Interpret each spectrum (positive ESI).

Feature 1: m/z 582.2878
454.2279	100	C20H32N5O7+ loss of C5H8N2O2
357.1760	47	C15H25N4O6+
187.1075	37	C8H15N2O3+
455.2311	24
268.1279	18
244.1300	15	C11H14N7+
414.2332	13	C18H32N5O6+ loss of C7H8N2O3
226.1183	12	C10H16N3O3+
155.0814	11	C7H11N2O2+
582.2872	10	C25H40N7O9+ (precursor)
358.1757	9	C19H24N3O4+
396.1855	9	C17H26N5O6+ loss of C8H14N2O3
244.1648	8	C11H22N3O3+
127.0862	7	C6H11N2O+
171.0751	7	C7H11N2O3+
511.2494	6	C22H35N6O8+ loss of C3H5NO
339.1651	5
183.0756	5	C8H11N2O3+
Best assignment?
C25H40N7O9+; most likely C25H39N7O9 as [M+H]+. No structure assigned. (p = 0.76). Eluted at 2.4 min.
Possible structures for C25H39N7O9 [M+H]+ (probability): 16% CC(N)C(=O)NCC(=O)N1CCCC1C(=O)N1CC(O)CC1C(=O)NCC(=O)N1CCCC1C(=O)NC(C)C(=O)O (in silico); 84% other

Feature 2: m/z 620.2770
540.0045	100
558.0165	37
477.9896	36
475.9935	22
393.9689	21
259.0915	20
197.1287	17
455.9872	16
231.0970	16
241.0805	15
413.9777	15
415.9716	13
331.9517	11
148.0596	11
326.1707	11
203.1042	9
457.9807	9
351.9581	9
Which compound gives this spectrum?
Ion formula C25H42N5O13+; adduct and structure open. A better scan would help confirm this. Much of the strong signal is not assigned to this ion. Eluted at 2.8 min.

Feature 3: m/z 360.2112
185.1634	100	C10H21N2O+ loss of C6H9NO5
183.1493	64	C10H19N2O+ loss of C6H11NO5
120.0666	43
148.0592	40	C5H10NO4+
120.0810	38	C8H10N+
261.1437	34	C11H21N2O5+ loss of C5H9NO
231.0993	30	C14H15O3+ loss of C2H15N3O3
244.1279	24	C10H18N3O4+ loss of C6H12O2
213.1613	20
245.1310	19
184.1523	19
247.1192	19	C14H17NO3+•
231.1691	19	C11H23N2O3+ loss of C5H7NO3
213.0860	16	C9H13N2O4+ loss of C7H17NO2
175.1170	16
143.1165	15	C7H15N2O+
143.0784	14
185.0918	14	C8H13N2O3+ loss of C8H17NO3
What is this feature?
C16H30N3O6+; most likely C16H29N3O6 as [M+H]+. No structure assigned. A better scan would help confirm this. (p = 0.90). Eluted at 2.7 min.

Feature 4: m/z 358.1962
183.1479	100	C10H19N2O+ loss of C6H9NO5
189.0856	93	C7H13N2O4+ loss of C9H15NO2
129.1013	44	C6H13N2O+
143.1178	22	C7H15N2O+
244.1281	16	C10H18N3O4+ loss of C6H10O2
211.1449	11
261.1407	11
184.1521	11
110.0707	10	C5H8N3+
210.1618	10
228.1702	10	C11H22N3O2+ loss of C5H6O4
130.0484	9	C5H8NO3+
185.1019	9
169.0958	8	C8H13N2O2+ loss of C8H15NO4
237.1315	8	C10H21O6+ loss of C6H7N3
254.1559	7
148.0600	7	C5H10NO4+
260.1950	7	C12H26N3O3+ loss of C4H2O3
Identity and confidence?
[M+H]+ of C16H27N3O6; a weak lead is Pro-Ile-Glu, CCC(C)C(NC(=O)C1CCCN1)C(=O)NC(CCC(=O)O)C(=O)O or something close to it. (p = 0.50). Eluted at 2.4 min.

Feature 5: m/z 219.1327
110.0716	100
120.0803	32	C8H10N+ loss of CH9NO4
156.0750	27
98.0602	25	C5H8NO+ loss of C4H11NO3
126.0548	24	C6H8NO2+ loss of C3H11NO2
130.0639	23	C9H8N+ loss of H11NO4
178.1317	22
106.0509	21
169.1016	17
186.1371	13
203.0901	12
175.1081	12	C7H15N2O3+ loss of C2H4O
132.0448	11
155.0787	11
175.0860	11
132.1022	10	C6H14NO2+ loss of C3H5NO2
112.0777	10
158.0571	10
Best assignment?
Best ion formula, uncertain: C9H19N2O4+. This spectrum alone may not be enough to confirm it. (p = 0.69). Eluted at 2.2 min.

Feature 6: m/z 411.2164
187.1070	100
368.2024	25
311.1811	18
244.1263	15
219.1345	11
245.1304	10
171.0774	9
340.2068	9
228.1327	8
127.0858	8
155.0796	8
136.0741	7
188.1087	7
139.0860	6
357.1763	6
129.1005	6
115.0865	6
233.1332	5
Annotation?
Low-mass fragments fit 115.0865 C5H11N2O+. Formula: undetermined. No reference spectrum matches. Eluted at 2.3 min.

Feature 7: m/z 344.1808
116.0704	100	C5H10NO2+
201.1229	85	C9H17N2O3+ loss of C6H9NO3
227.1019	82	C10H15N2O4+ loss of C5H11NO2
187.1071	77	C8H15N2O3+ loss of C7H11NO3
155.0812	31	C7H11N2O2+ loss of C8H15NO4
127.0859	29	C6H11N2O+
244.1275	23	C10H18N3O4+ loss of C5H8O2
102.0547	20	C4H8NO2+
181.0974	16	C9H13N2O2+ loss of C6H13NO4
229.1175	15	C10H17N2O4+ loss of C5H9NO2
209.0910	13	C10H13N2O3+ loss of C5H13NO3
228.1064	11
202.1257	9
188.1104	8
143.1174	7	C7H15N2O+
156.0996	6
129.1014	6	C6H13N2O+
117.0747	6
What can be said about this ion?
C15H26N3O6+; most likely C15H25N3O6 as [M+H]+. No structure assigned. (p = 0.70). Eluted at 2.1 min.

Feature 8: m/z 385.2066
215.1385	100	C10H19N2O3+ loss of C7H10N2O3
155.0808	25	C7H11N2O2+
127.0863	24	C6H11N2O+
110.0713	23	C5H8N3+
272.1593	22	C12H22N3O4+ loss of C5H7NO2
211.1523	21
171.0752	19	C7H11N2O3+
143.0792	19
274.1846	15
231.1220	12	C11H19O5+ loss of C6H10N4O
169.1329	9	C9H17N2O+
216.1395	9
183.1491	8	C10H19N2O+
385.2088	8	C17H29N4O6+ (precursor)
235.1161	7	C10H19O6+ loss of C7H10N4
228.1785	7
370.2445	7
157.1054	7
What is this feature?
Best ion formula, uncertain: C17H29N4O6+. (p = 0.56). Eluted at 2.8 min.

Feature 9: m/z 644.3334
644.3358	100	C26H46N9O10+ (precursor)
457.2031	31
175.1185	15	C6H15N4O2+
244.1661	12
300.1170	11
474.2287	8
171.0746	7	C5H9N5O2+•
330.1127	6
580.3130	5	C22H44N8O10+•
488.1996	5
458.2050	5
158.0923	4	C6H12N3O2+
414.1981	4	C17H28N5O7+
344.1539	3
317.1453	3
269.1277	3	C16H17N2O2+
143.1182	3	C7H15N2O+
187.0704	3	C7H11N2O4+
Which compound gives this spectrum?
C26H46N9O10+; most likely C26H45N9O10 as [M+H]+. No structure assigned. (p = 0.80). Eluted at 2.3 min.

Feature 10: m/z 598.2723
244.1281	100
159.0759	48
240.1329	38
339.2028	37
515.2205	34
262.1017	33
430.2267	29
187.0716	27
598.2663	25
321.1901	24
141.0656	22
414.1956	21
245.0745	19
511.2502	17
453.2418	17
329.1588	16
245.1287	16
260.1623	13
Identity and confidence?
Low-mass fragments fit 159.0759 C6H11N2O3+. Formula: undetermined. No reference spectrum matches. Eluted at 2.2 min.

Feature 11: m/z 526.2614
227.1133	100	C9H15N4O3+
110.0709	63	C5H8N3+
209.1030	20	C9H13N4O2+
526.2640	18	C22H36N7O8+ (precursor)
341.2183	12
508.2502	11	C22H34N7O7+ loss of H2O
228.1166	10
187.0710	10
244.1640	9	C11H22N3O3+
437.2111	8	C19H29N6O6+ loss of C3H7NO2
391.2068	8
156.0773	6
409.2177	6	C18H29N6O5+ loss of C4H7NO3
247.1113	5
169.0612	5
159.0773	4
181.1057	4	C7H17O5+
What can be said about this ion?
[M+H]+ of C22H35N7O8; a weak lead is CC(C)CC(NC(=O)CNC(=O)C(N)CCC(=O)O)C(=O)NC(Cc1cnc[nH]1)C(=O)NC(C)C(=O)O or something close to it. (p = 0.52). Eluted at 2.5 min.
Possible structures for C22H35N7O8 [M+H]+ (probability): 24% CC(C)CC(NC(=O)CNC(=O)C(N)CCC(=O)O)C(=O)NC(Cc1cnc[nH]1)C(=O)NC(C)C(=O)O; 3% CCC(C)C(NC(=O)CNC(=O)C(N)CCC(=O)O)C(=O)NC(Cc1cnc[nH]1)C(=O)NC(C)C(=O)O (in silico); 73% other

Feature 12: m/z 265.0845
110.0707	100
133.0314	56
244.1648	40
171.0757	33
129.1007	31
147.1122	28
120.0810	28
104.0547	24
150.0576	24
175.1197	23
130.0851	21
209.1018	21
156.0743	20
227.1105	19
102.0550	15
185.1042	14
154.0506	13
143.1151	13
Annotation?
Ion formula C9H17N2O5S+; adduct and structure open. A better scan would help confirm this. Eluted at 2.8 min.

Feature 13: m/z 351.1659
120.0807	100	C8H10N+
130.0493	53	C5H8NO3+
177.1019	37	C10H13N2O+ loss of C6H10N2O4
147.0773	19
121.0829	9
178.1030	4
110.0724	4
What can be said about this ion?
[M+H]+ of C16H22N4O5; a weak lead is Gly-Phe-Gln, NCC(=O)NC(Cc1ccccc1)C(=O)NC(CCC(N)=O)C(=O)O or something close to it. (p = 0.69). Eluted at 2.7 min.
Possible structures for C16H22N4O5 [M+H]+ (probability): 69% Gly-Phe-Gln, NCC(=O)NC(Cc1ccccc1)C(=O)NC(CCC(N)=O)C(=O)O; 31% other

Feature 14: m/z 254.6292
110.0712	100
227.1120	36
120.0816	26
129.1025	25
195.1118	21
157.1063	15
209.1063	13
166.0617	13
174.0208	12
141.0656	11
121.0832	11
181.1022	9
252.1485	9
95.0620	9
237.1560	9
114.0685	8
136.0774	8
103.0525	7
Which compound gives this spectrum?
Formula: undetermined. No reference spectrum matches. Eluted at 2.5 min.

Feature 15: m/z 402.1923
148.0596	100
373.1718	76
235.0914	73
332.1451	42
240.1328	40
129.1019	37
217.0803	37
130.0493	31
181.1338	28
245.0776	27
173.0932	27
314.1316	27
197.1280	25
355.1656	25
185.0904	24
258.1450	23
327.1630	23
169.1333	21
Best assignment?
Low-mass fragments fit 169.1333 C9H17N2O+, 130.0493 C5H8NO3+. Formula: undetermined. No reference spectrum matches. Eluted at 2.5 min.

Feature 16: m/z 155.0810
155.0807	100	C7H11N2O2+ (precursor)
127.0864	38	C6H11N2O+ loss of CO
98.0614	11
99.0918	8	C5H11N2+ loss of C2O2
153.0671	6
128.0897	6
110.0631	3
130.0685	3
125.0711	2	C6H9N2O+ loss of CH2O
100.0975	2
114.0422	2
Identity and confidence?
[M+H]+ of C7H10N2O2; a weak lead is Cyclo-prolylglycine, O=C1NCC(=O)N2CCCC12 or something close to it. A better scan would help confirm this. (p = 0.63). Eluted at 2.1 min.
Possible structures for C7H10N2O2 [M+H]+ (probability): 63% Cyclo-prolylglycine, O=C1NCC(=O)N2CCCC12; 16% 1-prop-2-enylpiperazine-2,5-dione, C=CCN1CC(=O)NCC1=O; 4% 4-prop-2-enylpiperazine-2,6-dione, C=CCN1CC(=O)NC(=O)C1; 17% other

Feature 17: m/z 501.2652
198.0870	100	C8H12N3O3+
187.1072	88	C8H15N2O3+
188.1029	43	C7H14N3O3+
216.0970	41	C8H14N3O4+
297.1534	18
173.0910	15	C7H13N2O3+
171.0775	13	C10H9N3+•
143.0812	12	C6H11N2O2+
199.0869	8	C12H11N2O+
129.0666	8
238.1157	7
199.0756	7	C13H11O2+
203.1027	7
172.0723	7
155.0798	7
315.1654	7	C13H23N4O5+ loss of C8H14N2O3
269.1573	6
153.0652	6	C7H9N2O2+
Which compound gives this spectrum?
Best ion formula, uncertain: C21H37N6O8+. (p = 0.55). Eluted at 2.8 min.

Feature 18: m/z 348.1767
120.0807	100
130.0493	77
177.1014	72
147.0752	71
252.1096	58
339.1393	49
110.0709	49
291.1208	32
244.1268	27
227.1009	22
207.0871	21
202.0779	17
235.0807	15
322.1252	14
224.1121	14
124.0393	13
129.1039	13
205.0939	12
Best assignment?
Low-mass fragments fit 147.0752 C5H11N2O3+, 130.0493 C5H8NO3+, 124.0393 C6H6NO2+, 120.0807 C8H10N+. Formula: undetermined. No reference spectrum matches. Eluted at 2.7 min.

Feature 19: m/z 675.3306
675.3301	100	C27H47N8O12+ (precursor)
658.3029	13	C27H44N7O12+ loss of NH3
241.1286	10
546.2878	9
269.1246	6
659.3093	4	C27H45N7O12+•
529.2601	4
528.2775	4
227.1019	3
286.1506	3	C11H20N5O4+
511.2519	3
215.1381	3	C10H19N2O3+
547.2924	3
259.0921	2
157.1078	2	C6H13N4O+
500.2799	2
243.1338	2
483.2573	2
What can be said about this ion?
C27H47N8O12+; most likely C27H46N8O12 as [M+H]+. No structure assigned. (p = 0.88). Eluted at 2.1 min.
Possible structures for C27H46N8O12 [M+H]+ (probability): 16% CC(C)CC(NC(=O)C(CCC(=O)O)NC(=O)C(N)CCCN=C(N)N)C(=O)NC(CCC(=O)O)C(=O)NC(CCC(=O)O)C(=O)O; 5% CCC(C)C(NC(=O)C(CCC(=O)O)NC(=O)C(N)CCCNC(=N)N)C(=O)NC(CCC(=O)O)C(=O)NC(CCC(=O)O)C(=O)O (in silico); 79% other

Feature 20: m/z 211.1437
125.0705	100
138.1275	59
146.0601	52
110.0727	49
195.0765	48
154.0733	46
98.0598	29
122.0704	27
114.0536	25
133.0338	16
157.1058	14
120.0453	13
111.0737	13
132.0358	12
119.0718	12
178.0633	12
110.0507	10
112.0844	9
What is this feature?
Low-mass fragments fit 138.1275 C9H16N+. Ranked ion formulas (unconfirmed): C11H19N2O2+, score 0.41. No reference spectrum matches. Eluted at 2.8 min.

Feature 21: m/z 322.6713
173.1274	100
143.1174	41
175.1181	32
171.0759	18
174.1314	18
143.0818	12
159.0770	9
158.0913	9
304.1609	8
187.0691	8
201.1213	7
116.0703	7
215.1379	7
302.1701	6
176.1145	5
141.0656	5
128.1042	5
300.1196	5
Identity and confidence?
Low-mass fragments fit 116.0703 C5H10NO2+. Formula: undetermined. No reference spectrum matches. Eluted at 2.2 min.

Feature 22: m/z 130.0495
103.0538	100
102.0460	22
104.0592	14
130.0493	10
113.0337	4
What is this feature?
Best ion formula, uncertain: C5H8NO3+. Possibly formed in the source. Much of the strong signal is not assigned to this ion. Eluted at 2.6 min.

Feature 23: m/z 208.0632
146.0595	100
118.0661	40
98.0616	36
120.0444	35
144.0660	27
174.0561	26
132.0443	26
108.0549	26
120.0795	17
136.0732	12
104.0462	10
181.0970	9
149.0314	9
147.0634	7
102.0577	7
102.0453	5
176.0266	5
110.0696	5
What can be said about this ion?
Ion formula C7H14NO4S+; adduct and structure open. A better scan would help confirm this. Eluted at 2.6 min.

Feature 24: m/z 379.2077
379.2074	100	C17H27N6O4+ (precursor)
232.1401	97	C8H18N5O3+ loss of C9H9NO
215.1130	75	C8H15N4O3+ loss of C9H12N2O
169.1082	62	C7H13N4O+
362.1797	55	C17H24N5O4+ loss of NH3
112.0870	45	C5H10N3+
154.0969	27	C7H12N3O+
197.1025	21	C8H13N4O2+ loss of C9H14N2O2
166.0867	20	C9H12NO2+
166.0536	20
155.0795	18	C5H9N5O+•
110.0711	17	C5H8N3+
180.0753	16	C8H10N3O2+ loss of C9H17N3O2
223.1064	16	C11H15N2O3+ loss of C6H12N4O
152.0816	15	C7H10N3O+
127.0862	15	C6H11N2O+
120.0805	13	C8H10N+
345.1555	12
Best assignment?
Likely Arg-Gly-Phe, NC(N)=NCCCC(N)C(=O)NCC(=O)NC(Cc1ccccc1)C(=O)O or a close isomer (C17H26N6O4, [M+H]+). (p = 0.72). Eluted at 2.2 min.
Possible structures for C17H26N6O4 [M+H]+ (probability): 72% Arg-Gly-Phe, NC(N)=NCCCC(N)C(=O)NCC(=O)NC(Cc1ccccc1)C(=O)O; 28% other

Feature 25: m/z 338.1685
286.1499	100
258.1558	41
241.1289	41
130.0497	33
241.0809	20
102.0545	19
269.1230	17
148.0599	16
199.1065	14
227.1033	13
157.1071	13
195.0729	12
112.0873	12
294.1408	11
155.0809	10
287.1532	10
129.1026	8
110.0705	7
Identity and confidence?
Low-mass fragments fit 157.1071 C6H13N4O+, 130.0497 C5H8NO3+, 129.1026 C6H13N2O+, 110.0705 C5H8N3+, 102.0545 C4H8NO2+. Formula: undetermined. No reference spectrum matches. Eluted at 2.2 min.

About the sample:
Organism or sample type: Staphylococcus aureus
Acquired on: maXis
Sample: material: culture supernatant XAD16 extract; strain: JE2; method: C18 reversed phase, ESI positive, maXis Q-TOF; treatment: monoculture; medium: BHI liquid medium; setting: anaerobic culture
Title: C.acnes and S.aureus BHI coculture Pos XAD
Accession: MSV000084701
